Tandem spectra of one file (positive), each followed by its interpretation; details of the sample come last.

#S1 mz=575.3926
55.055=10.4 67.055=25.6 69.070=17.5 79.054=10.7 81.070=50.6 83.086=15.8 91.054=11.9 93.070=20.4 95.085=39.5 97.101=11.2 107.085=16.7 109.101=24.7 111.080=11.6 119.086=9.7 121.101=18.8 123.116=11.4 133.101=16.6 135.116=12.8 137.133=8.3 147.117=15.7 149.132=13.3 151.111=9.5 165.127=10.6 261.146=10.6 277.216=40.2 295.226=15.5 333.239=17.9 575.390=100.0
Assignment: Fragments with one fitting formula: 109.101 C8H13+, 95.085 C7H11+, 93.070 C7H9+, 81.070 C6H9+, 67.055 C5H7+. Formula candidates: C34H55O7+, score 0.25. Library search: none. tR 541 s.

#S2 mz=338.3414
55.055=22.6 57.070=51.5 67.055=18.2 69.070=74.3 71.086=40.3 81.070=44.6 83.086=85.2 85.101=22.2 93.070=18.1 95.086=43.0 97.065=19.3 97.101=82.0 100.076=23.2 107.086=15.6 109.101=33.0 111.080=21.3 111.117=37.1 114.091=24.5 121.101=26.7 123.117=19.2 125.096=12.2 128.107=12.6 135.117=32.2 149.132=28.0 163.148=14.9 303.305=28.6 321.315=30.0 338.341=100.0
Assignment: Neutral losses: NH3 to 321.315, H2O + NH3 to 303.305. Ion C22H44NO+, likely [M+H]+ of C22H43NO; structure open. Likely class: Fatty Acyls. tR 547 s.

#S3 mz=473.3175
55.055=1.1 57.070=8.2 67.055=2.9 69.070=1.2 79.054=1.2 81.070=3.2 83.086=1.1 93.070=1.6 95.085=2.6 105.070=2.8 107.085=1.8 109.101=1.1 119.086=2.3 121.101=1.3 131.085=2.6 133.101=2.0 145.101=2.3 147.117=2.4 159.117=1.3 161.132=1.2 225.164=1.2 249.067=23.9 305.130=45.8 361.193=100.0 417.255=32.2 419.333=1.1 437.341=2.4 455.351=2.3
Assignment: Neutral losses: C4H8 to 417.255. Ion C29H46O3P+, likely [M+H]+ of C29H45O3P; structure open. tR 546 s.
Candidates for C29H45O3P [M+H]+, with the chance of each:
CC(C)(C)c1ccc(OP(C)(=O)Oc2ccc(C(C)(C)C)cc2C(C)(C)C)c(C(C)(C)C)c1, p=0.25
bis(2,4-ditert-butylphenyl) methyl phosphite, COP(Oc1ccc(C(C)(C)C)cc1C(C)(C)C)Oc1ccc(C(C)(C)C)cc1C(C)(C)C, p=0.14
Cc1cc(C(C)(C)C)c(OP(O)Oc2ccc(C(C)(C)C)cc2C(C)(C)C)c(C(C)(C)C)c1, p=0.11
something else, p=0.50

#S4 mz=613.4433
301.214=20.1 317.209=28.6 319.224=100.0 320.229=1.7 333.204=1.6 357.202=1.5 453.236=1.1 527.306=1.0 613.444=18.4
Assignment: Ion formula probably C36H62NaO6+. This scan alone may not settle the call. tR 548 s.

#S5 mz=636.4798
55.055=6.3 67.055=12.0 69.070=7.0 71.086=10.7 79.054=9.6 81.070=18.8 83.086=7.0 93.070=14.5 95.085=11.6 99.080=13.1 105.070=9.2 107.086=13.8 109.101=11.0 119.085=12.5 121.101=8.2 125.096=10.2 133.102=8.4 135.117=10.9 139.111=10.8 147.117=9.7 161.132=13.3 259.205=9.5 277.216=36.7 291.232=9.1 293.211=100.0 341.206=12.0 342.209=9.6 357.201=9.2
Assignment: Fragments with one fitting formula: 161.132 C12H17+, 107.086 C8H11+, 99.080 C6H11O+, 93.070 C7H9+, 81.070 C6H9+. Formula: undetermined. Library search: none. tR 547 s.

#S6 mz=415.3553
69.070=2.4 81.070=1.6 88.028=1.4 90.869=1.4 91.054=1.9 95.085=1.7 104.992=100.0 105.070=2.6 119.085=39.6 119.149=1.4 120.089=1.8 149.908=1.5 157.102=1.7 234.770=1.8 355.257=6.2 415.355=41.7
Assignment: Ion formula probably C28H47O2+. This scan alone may not settle the call. tR 553 s.

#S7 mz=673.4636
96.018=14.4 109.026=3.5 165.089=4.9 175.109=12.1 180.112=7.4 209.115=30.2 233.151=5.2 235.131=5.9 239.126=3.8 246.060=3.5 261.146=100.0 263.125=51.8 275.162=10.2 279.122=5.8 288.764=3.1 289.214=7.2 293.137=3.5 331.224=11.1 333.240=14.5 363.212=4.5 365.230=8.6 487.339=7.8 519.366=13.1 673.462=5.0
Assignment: Ion formula probably C38H66NaO8+. This ion alone may not settle the call. tR 548 s.

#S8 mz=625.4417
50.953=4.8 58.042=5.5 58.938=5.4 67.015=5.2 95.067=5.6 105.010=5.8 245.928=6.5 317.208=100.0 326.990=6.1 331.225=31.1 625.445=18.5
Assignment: Ion formula probably C37H62NaO6+. This ion alone may not settle the call. tR 549 s.

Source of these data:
Source given for the study: environmental samples
MS platform: Q Exactive
Study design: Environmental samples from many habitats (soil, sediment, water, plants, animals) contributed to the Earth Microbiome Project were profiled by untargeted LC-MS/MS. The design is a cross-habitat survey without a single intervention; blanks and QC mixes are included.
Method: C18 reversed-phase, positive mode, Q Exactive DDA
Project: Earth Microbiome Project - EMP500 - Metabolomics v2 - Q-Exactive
